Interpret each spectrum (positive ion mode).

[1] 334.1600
(60.045,373) "C2H6NO+"; (70.065,105) "C4H8N+"; (74.060,211) "C3H8NO+"; (84.081,78) "C5H10N+"; (86.096,1000) "C5H12N+"; (88.039,121) "C3H6NO2+"; (115.050,199) "C4H7N2O2+"; (121.028,145) "C7H5O2+"; (130.050,137) "C5H8NO3+"; (132.102,275) "C6H14NO2+"; (157.060,224) "C6H9N2O3+ (C7H15NO4 lost)"; (175.071,281) "C6H11N2O4+ (C7H13NO3 lost)"; (185.092,80) "C8H13N2O3+ (C5H11NO4 lost)"; (187.144,155) "C9H19N2O2+ (C4H5NO5 lost)"; (203.066,336) "C7H11N2O5+ (C6H13NO2 lost)"; (215.139,159) "C10H19N2O3+ (C3H5NO4 lost)"; (221.112,81) "C8H17N2O5+ (C5H7NO2 lost)"; (274.092,163) "C11H16NO7+ (C2H8N2 lost)"
-> [M+H]+ of C13H23N3O7; a weak lead is Ser-Asp-Ile, CCC(C)C(NC(=O)C(CC(=O)O)NC(=O)C(N)CO)C(=O)O or something close to it. Likely class: Polypeptides. Confidence 0.51. Retention time: 2.4 min.
Structure candidates for C13H23N3O7 [M+H]+, most likely first: Ser-Asp-Ile, CCC(C)C(NC(=O)C(CC(=O)O)NC(=O)C(N)CO)C(=O)O (0.14) | Ser-Asp-Leu, CC(C)CC(NC(=O)C(CC(=O)O)NC(=O)C(N)CO)C(=O)O (0.07) | other (0.79)

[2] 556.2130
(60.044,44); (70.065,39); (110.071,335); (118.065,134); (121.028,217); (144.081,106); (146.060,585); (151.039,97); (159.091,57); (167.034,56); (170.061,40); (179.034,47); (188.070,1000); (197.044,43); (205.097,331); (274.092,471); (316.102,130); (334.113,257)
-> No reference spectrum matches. Formula candidates: C24H34N3O12+ (95% of fragment height). Fragments with one fitting formula: 159.091 C10H11N2+, 144.081 C10H10N+, 118.065 C8H8N+, 110.071 C5H8N3+. Often a marker: 110.071 (histidine immonium); isomers are possible. Retention time: 2.6 min.

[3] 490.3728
(55.054,24); (57.034,63) "C3H5O+"; (60.081,116) "C3H10N+"; (69.070,30); (81.070,28); (83.085,21); (85.028,1000) "C4H5O2+"; (95.085,21); (144.102,33); (339.252,25); (490.373,535) "C26H52NO7+ (precursor)"
-> Tentatively the lipid CAR 19:0;O3 (C26H51NO7, [M+H]+). Confidence 0.73. Retention time: 3.0 min.

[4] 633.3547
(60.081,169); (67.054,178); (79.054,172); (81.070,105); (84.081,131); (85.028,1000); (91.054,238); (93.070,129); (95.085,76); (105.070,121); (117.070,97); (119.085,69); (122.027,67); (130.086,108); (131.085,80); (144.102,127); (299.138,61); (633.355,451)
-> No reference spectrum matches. Formula candidates: C34H53N2O7S+ (100% of fragment height). Fragments with one fitting formula: 144.102 C7H14NO2+, 131.085 C10H11+, 130.086 C6H12NO2+, 119.085 C9H11+, 117.070 C9H9+, 105.070 C8H9+, 95.085 C7H11+, 93.070 C7H9+, 91.054 C7H7+, 85.028 C4H5O2+, 84.081 C5H10N+, 81.070 C6H9+, 79.054 C6H7+, 67.054 C5H7+, 60.081 C3H10N+. Often a marker: 91.054 (benzyl or tropylium), 85.028 (the acylcarnitine marker); isomers are possible. Retention time: 3.1 min.

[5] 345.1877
(67.054,29) "C5H7+"; (72.081,41); (81.070,18); (86.096,32); (95.085,17); (138.055,43); (162.091,22); (180.102,31); (213.102,35); (213.139,28); (239.117,20); (266.118,24); (267.113,17); (273.167,572) "C12H26NaO5+ (C3H4O2 lost)"; (281.127,17); (285.123,23); (317.149,33); (345.187,1000) "C15H30NaO7+ (precursor)"
-> Best ion formula, uncertain: C15H30NaO7+. Another ion of the same compound would help confirm this. Confidence 0.70. Retention time: 3.0 min.

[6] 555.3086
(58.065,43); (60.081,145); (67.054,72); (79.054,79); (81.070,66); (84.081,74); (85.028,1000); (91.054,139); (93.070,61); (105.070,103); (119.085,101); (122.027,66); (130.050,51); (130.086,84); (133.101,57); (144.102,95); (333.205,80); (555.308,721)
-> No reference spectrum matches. Formula candidates: C28H47N2O7S+ (100% of fragment height). Assuming C28H47N2O7S+: fragments: 333.205 C20H29O4+, 144.102 C7H14NO2+, 133.101 C10H13+, 130.086 C6H12NO2+, 130.050 C5H8NO3+, 122.027 C3H8NO2S+, 119.085 C9H11+, 105.070 C8H9+, 93.070 C7H9+, 91.054 C7H7+, 85.028 C4H5O2+, 84.081 C5H10N+, 81.070 C6H9+, 79.054 C6H7+, 67.054 C5H7+, 60.081 C3H10N+, 58.065 C3H8N+. Retention time: 3.1 min.

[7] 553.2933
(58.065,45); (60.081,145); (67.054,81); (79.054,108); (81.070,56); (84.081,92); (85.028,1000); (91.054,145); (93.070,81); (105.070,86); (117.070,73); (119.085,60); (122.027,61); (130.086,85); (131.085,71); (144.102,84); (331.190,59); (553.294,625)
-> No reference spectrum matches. Formula candidates: C28H45N2O7S+ (100% of fragment height). Assuming C28H45N2O7S+: fragment formulas: 331.190 C20H27O4+, 144.102 C7H14NO2+, 131.085 C10H11+, 130.086 C6H12NO2+, 122.027 C3H8NO2S+, 119.085 C9H11+, 117.070 C9H9+, 105.070 C8H9+, 93.070 C7H9+, 91.054 C7H7+, 85.028 C4H5O2+, 84.081 C5H10N+, 81.070 C6H9+, 79.054 C6H7+, 67.054 C5H7+, 60.081 C3H10N+, 58.065 C3H8N+. Retention time: 3.1 min.

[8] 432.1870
(70.065,106) "C4H8N+"; (72.081,309) "C4H10N+"; (83.060,90) "C4H7N2+"; (84.044,67) "C4H6NO+"; (84.081,54) "C5H10N+"; (86.096,89) "C5H12N+"; (93.044,75) "C5H5N2+"; (110.071,1000) "C5H8N3+"; (133.060,65) "C4H9N2O3+"; (173.128,50) "C8H17N2O2+"; (176.082,66) "C9H10N3O+"; (194.092,69) "C9H12N3O2+"; (232.129,64) "C9H18N3O4+"; (239.113,64) "C10H15N4O3+ (C10H11NO3 lost)"; (249.098,58) "C11H13N4O3+ (C9H13NO3 lost)"; (267.108,207) "C11H15N4O4+ (C9H11NO2 lost)"; (277.118,52) "C14H17N2O4+ (C6H9N3O2 lost)"; (432.188,143) "C20H26N5O6+ (precursor)"
-> [M+H]+ of C20H25N5O6; a weak lead is NC(Cc1cnc[nH]1)C(=O)NC(CCC(=O)O)C(=O)NC(Cc1ccccc1)C(=O)O or something close to it. Likely class: Polypeptides. Confidence 0.53. Retention time: 2.7 min.
Structure candidates for C20H25N5O6 [M+H]+, most likely first: NC(Cc1cnc[nH]1)C(=O)NC(CCC(=O)O)C(=O)NC(Cc1ccccc1)C(=O)O (0.43) | other (0.57)

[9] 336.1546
(70.065,1000) "C4H8N+"; (72.081,55) "C4H10N+"; (74.060,42) "C3H8NO+"; (84.044,47) "C4H6NO+"; (84.081,74) "C5H10N+"; (86.096,65) "C5H12N+"; (110.071,184) "C5H8N3+"; (124.039,62) "C6H6NO2+"; (127.086,382) "C6H11N2O+"; (136.075,69) "C8H10NO+"; (155.081,199) "C7H11N2O2+ (C9H11NO3 lost)"; (156.076,45) "C6H10N3O2+ (C10H12O3 lost)"; (162.055,69) "C9H8NO2+ (C7H14N2O3 lost)"; (173.092,63) "C7H13N2O3+ (C9H9NO2 lost)"; (181.050,52) "C9H9O4+ (C7H13N3O lost)"; (204.997,28); (279.135,62); (336.155,121) "C16H22N3O5+ (precursor)"
-> [M+H]+ of C16H21N3O5; a weak lead is Gly-Pro-Tyr, NCC(=O)N1CCCC1C(=O)NC(Cc1ccc(O)cc1)C(=O)O or something close to it. Confidence 0.56. Retention time: 2.6 min.
Structure candidates for C16H21N3O5 [M+H]+, most likely first: Gly-Pro-Tyr, NCC(=O)N1CCCC1C(=O)NC(Cc1ccc(O)cc1)C(=O)O (0.56) | other (0.44)

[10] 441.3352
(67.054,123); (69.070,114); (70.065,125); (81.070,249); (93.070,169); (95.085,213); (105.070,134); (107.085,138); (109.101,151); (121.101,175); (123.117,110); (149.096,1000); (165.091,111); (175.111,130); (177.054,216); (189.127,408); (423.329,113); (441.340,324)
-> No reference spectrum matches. No confident formula. Fragments with one fitting formula: 149.096 C10H13O+, 123.117 C9H15+, 121.101 C9H13+, 109.101 C8H13+, 107.085 C8H11+, 105.070 C8H9+, 95.085 C7H11+, 93.070 C7H9+, 81.070 C6H9+, 70.065 C4H8N+, 69.070 C5H9+, 67.054 C5H7+. Retention time: 3.2 min.

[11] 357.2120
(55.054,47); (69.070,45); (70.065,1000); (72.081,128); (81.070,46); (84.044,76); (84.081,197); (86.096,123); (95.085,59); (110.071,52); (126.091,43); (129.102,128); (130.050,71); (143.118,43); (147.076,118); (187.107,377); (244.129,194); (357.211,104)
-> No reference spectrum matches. Formula candidates: C16H29N4O5+ (100% of fragment height). Fragments with one fitting formula: 147.076 C5H11N2O3+, 130.050 C5H8NO3+, 129.102 C6H13N2O+, 110.071 C5H8N3+, 95.085 C7H11+, 86.096 C5H12N+, 84.081 C5H10N+, 84.044 C4H6NO+, 72.081 C4H10N+, 70.065 C4H8N+. Often a marker: 84.081 (lysine or pipecolate immonium), 70.065 (proline immonium); isomers are possible. Retention time: 2.5 min.

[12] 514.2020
(60.044,33); (70.065,158) "C4H8N+"; (84.044,36); (110.060,40); (118.065,189) "C8H8N+"; (121.028,213) "C7H5O2+"; (128.070,41) "C6H10NO2+"; (144.081,131) "C10H10N+"; (146.060,587) "C9H8NO+"; (151.039,31); (159.092,33); (167.034,77) "C8H7O4+"; (188.070,1000) "C11H10NO2+"; (197.044,43) "C9H9O5+"; (205.097,357) "C11H13N2O2+"; (274.092,497) "C11H16NO7+"; (292.102,166) "C11H18NO8+"; (310.112,45) "C11H20NO9+"
-> Best ion formula, uncertain: C22H32N3O11+. Likely class: Carboxylic acids and derivatives. Confidence 0.69. Retention time: 2.5 min.

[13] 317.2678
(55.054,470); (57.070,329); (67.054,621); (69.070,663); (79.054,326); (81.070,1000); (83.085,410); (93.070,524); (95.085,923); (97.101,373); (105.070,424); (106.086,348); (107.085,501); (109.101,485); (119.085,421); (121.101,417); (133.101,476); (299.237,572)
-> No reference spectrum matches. No confident formula. Fragments with one fitting formula: 109.101 C8H13+, 107.085 C8H11+, 106.086 C4H12NO2+, 105.070 C8H9+, 97.101 C7H13+, 95.085 C7H11+, 93.070 C7H9+, 83.085 C6H11+, 81.070 C6H9+, 79.054 C6H7+, 69.070 C5H9+, 67.054 C5H7+, 57.070 C4H9+, 55.054 C4H7+. Retention time: 3.2 min.

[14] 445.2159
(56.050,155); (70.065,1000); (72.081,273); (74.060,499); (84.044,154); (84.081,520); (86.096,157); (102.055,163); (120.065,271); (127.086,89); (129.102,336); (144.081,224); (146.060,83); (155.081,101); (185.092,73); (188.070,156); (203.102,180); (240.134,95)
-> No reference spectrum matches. Formula candidates: C20H33N2O9+ (97% of fragment height). Fragments with one fitting formula: 155.081 C7H11N2O2+, 144.081 C10H10N+, 129.102 C6H13N2O+, 127.086 C6H11N2O+, 120.065 C4H10NO3+, 102.055 C4H8NO2+, 86.096 C5H12N+, 84.081 C5H10N+, 84.044 C4H6NO+, 74.060 C3H8NO+, 72.081 C4H10N+, 70.065 C4H8N+, 56.050 C3H6N+. Often a marker: 86.096 (leucine or isoleucine immonium), 84.081 (lysine or pipecolate immonium), 84.044 (glutamate or glutamine fragment); isomers are possible. Retention time: 2.5 min.

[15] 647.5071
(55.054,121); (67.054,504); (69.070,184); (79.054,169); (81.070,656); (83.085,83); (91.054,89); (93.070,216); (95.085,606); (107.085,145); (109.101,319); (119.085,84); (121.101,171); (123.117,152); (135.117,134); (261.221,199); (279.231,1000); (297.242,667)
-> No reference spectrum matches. Formula candidates: C36H71O9+ (100% of fragment height). Top candidate: [M+H]+ of C36H70O9. Assuming C36H71O9+: peaks explained: 297.242 C18H33O3+, 279.231 C18H31O2+, 261.221 C18H29O+, 135.117 C10H15+, 123.117 C9H15+, 121.101 C9H13+, 119.085 C9H11+, 109.101 C8H13+, 107.085 C8H11+, 95.085 C7H11+, 93.070 C7H9+, 91.054 C7H7+, 83.085 C6H11+, 81.070 C6H9+, 79.054 C6H7+, 69.070 C5H9+, 67.054 C5H7+, 55.054 C4H7+. Retention time: 3.2 min.

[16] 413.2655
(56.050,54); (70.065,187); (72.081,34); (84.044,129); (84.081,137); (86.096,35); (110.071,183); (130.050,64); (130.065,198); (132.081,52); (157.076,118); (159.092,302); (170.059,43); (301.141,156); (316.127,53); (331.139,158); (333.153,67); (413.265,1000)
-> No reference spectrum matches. No confident formula. Fragments with one fitting formula: 159.092 C10H11N2+, 157.076 C10H9N2+, 132.081 C9H10N+, 130.065 C9H8N+, 130.050 C5H8NO3+, 110.071 C5H8N3+, 86.096 C5H12N+, 84.081 C5H10N+, 84.044 C4H6NO+, 72.081 C4H10N+, 70.065 C4H8N+, 56.050 C3H6N+. Often a marker: 159.092 (tryptophan immonium), 130.065 (indole methylene), 110.071 (histidine immonium); isomers are possible. Retention time: 2.7 min.

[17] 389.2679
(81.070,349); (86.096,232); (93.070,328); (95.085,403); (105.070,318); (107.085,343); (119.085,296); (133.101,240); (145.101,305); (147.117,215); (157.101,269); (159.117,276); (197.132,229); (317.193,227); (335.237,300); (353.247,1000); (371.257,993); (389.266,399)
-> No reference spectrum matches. No confident formula. Precursor loses H2O to 371.257, 2 H2O to 353.247, 3 H2O to 335.237. Fragments with one fitting formula: 159.117 C12H15+, 157.101 C12H13+, 147.117 C11H15+, 145.101 C11H13+, 133.101 C10H13+, 119.085 C9H11+, 107.085 C8H11+, 105.070 C8H9+, 95.085 C7H11+, 93.070 C7H9+, 86.096 C5H12N+, 81.070 C6H9+. Often a marker: 86.096 (leucine or isoleucine immonium); isomers are possible. Retention time: 3.0 min.

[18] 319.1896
(81.070,184) "C6H9+"; (93.070,180) "C7H9+"; (95.085,148) "C7H11+"; (107.085,167) "C8H11+"; (109.101,126) "C8H13+"; (137.060,426) "C8H9O2+ (C11H18O2 lost)"; (137.096,132) "C9H13O+ (C10H14O3 lost)"; (148.075,470); (149.096,193) "C10H13O+ (C9H14O3 lost)"; (165.091,1000) "C10H13O2+ (C9H14O2 lost)"; (166.086,367); (177.091,126) "C11H13O2+ (C8H14O2 lost)"; (189.091,119) "C12H13O2+ (C7H14O2 lost)"; (194.081,203); (203.106,324) "C13H15O2+ (C6H12O2 lost)"; (283.169,201) "C19H23O2+ (2 H2O lost)"; (301.180,341) "C19H25O3+ (H2O lost)"; (319.190,201) "C19H27O4+ (precursor)"
-> Likely formula C19H26O4 ([M+H]+, ion C19H27O4+). Confidence 0.81. Retention time: 3.2 min.
Structure candidates for C19H26O4 [M+H]+, most likely first: Cc1c(C)c2c(c(C)c1O)C=CC(C)(CCCC(C)C(=O)O)O2 (in silico) (0.12) | other (0.88)

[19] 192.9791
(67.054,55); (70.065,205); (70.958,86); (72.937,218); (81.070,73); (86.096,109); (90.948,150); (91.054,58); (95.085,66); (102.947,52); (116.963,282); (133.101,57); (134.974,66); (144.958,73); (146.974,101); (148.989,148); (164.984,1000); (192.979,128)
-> Reads as iron adduct ion (FeC4H9O5+). Confidence 0.93. Retention time: 2.5 min.

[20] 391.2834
(81.070,256) "C6H9+"; (93.070,205) "C7H9+"; (95.085,208) "C7H11+"; (105.070,244) "C8H9+"; (107.085,227) "C8H11+"; (109.101,145) "C8H13+"; (119.085,184) "C9H11+"; (133.101,189) "C10H13+"; (145.101,561) "C11H13+"; (147.116,189) "C11H15+"; (149.023,479) "C8H5O3+"; (149.132,167) "C11H17+"; (159.117,243) "C12H15+"; (199.148,183) "C15H19+ (C9H20O4 lost)"; (309.257,680) "C23H33+ (CH6O4 lost)"; (337.252,269) "C24H33O+ (3 H2O lost)"; (355.262,1000) "C24H35O2+ (2 H2O lost)"; (373.273,496) "C24H37O3+ (H2O lost)"
-> Likely formula C24H38O4 ([M+H]+, ion C24H39O4+). Likely class: Steroids and steroid derivatives. Confidence 0.93. Retention time: 3.2 min.
Structure candidates for C24H38O4 [M+H]+, most likely first: Apocholic acid, CC(CCC(=O)O)C1CCC2=C3CCC4CC(O)CCC4(C)C3CC(O)C21C (0.30) | CC(CCC(=O)O)C1CCC2C3CCC4CCCCC4(C)C3C(=O)C(O)C12C (0.08) | 3beta-Hydroxy-11-oxo-5beta-cholan-24-oic Acid, CC(CCC(=O)O)C1CCC2C3CCC4CC(O)CCC4(C)C3C(=O)CC12C (0.06) | 3a,7k-chenodeoxy-cholic-acid, CC(CCC(=O)O)C1CCC2C3C(=O)CC4CC(O)CCC4(C)C3CCC12C (0.04) | other (0.52)

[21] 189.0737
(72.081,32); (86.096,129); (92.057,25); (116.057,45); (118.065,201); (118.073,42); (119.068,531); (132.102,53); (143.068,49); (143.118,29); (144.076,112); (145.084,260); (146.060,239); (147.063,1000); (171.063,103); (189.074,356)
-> Likely siloxane background ion. Confidence 0.95. Retention time: 2.5 min.

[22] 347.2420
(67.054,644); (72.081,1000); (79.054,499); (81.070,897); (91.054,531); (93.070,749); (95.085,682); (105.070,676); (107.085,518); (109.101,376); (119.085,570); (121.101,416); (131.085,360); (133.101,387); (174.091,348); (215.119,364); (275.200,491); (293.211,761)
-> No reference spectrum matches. No confident formula. Precursor loses 3 H2O to 293.211. Fragments with one fitting formula: 133.101 C10H13+, 131.085 C10H11+, 121.101 C9H13+, 119.085 C9H11+, 109.101 C8H13+, 107.085 C8H11+, 105.070 C8H9+, 95.085 C7H11+, 93.070 C7H9+, 91.054 C7H7+, 81.070 C6H9+, 79.054 C6H7+, 72.081 C4H10N+, 67.054 C5H7+. Often a marker: 91.054 (benzyl or tropylium); isomers are possible. Retention time: 3.1 min.

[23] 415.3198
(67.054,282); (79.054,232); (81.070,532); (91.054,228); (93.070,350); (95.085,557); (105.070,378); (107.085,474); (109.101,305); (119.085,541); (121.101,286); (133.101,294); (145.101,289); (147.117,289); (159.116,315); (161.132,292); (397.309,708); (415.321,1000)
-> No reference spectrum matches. No confident formula. Precursor loses H2O to 397.309. Fragments with one fitting formula: 161.132 C12H17+, 159.116 C12H15+, 147.117 C11H15+, 145.101 C11H13+, 133.101 C10H13+, 121.101 C9H13+, 119.085 C9H11+, 109.101 C8H13+, 107.085 C8H11+, 105.070 C8H9+, 95.085 C7H11+, 93.070 C7H9+, 91.054 C7H7+, 81.070 C6H9+, 79.054 C6H7+, 67.054 C5H7+. Often a marker: 91.054 (benzyl or tropylium); isomers are possible. Retention time: 3.2 min.

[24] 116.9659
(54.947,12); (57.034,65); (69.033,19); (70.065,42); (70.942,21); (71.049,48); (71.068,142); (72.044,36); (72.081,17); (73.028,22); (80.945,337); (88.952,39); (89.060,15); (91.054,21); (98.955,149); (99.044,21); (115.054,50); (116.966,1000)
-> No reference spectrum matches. No confident formula. Precursor loses H2O to 98.955, 2 H2O to 80.945. Retention time: 2.4 min.

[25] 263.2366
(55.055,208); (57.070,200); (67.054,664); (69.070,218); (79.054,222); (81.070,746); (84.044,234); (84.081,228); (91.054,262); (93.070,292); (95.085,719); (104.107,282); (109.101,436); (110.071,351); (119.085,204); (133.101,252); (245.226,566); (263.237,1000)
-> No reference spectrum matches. No confident formula. Precursor loses H2O to 245.226. Fragments with one fitting formula: 133.101 C10H13+, 119.085 C9H11+, 109.101 C8H13+, 95.085 C7H11+, 93.070 C7H9+, 91.054 C7H7+, 81.070 C6H9+, 79.054 C6H7+, 69.070 C5H9+, 67.054 C5H7+, 57.070 C4H9+, 55.055 C4H7+. Often a marker: 91.054 (benzyl or tropylium); isomers are possible. Retention time: 2.4 min.

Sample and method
Organism: Mus musculus
MS platform: Q Exactive
Method: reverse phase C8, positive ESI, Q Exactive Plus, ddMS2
Treatment: uninfected control
Material: colon contents
Time: 89 days post infection
Data set: Mice GIMap Large-Intestine Positive
